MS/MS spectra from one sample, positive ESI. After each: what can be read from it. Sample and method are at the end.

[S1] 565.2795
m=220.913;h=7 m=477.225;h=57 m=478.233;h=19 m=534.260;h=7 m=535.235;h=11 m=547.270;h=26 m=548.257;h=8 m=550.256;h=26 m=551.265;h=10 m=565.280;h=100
Ranked ion formulas (unconfirmed): C32H36F3N4O2+ (score 0.17, explains 85%). RT 6.4 min.

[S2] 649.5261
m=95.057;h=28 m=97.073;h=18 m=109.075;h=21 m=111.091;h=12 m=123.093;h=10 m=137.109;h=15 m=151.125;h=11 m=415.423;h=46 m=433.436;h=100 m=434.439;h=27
Unknown. RT 6.6 min.

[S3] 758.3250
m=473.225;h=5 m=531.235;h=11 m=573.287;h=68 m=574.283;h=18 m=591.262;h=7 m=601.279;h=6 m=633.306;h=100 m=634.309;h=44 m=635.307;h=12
Ranked ion formulas (unconfirmed): C42H48NO12+ (score 0.10, explains 97%). RT 6.7 min.

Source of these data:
Species named by the depositors: Rivulariaceae
Instrument: maXis
Method: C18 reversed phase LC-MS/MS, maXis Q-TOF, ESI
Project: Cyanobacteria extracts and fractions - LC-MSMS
Tags: Rivulariaceae, Cyanobacteria
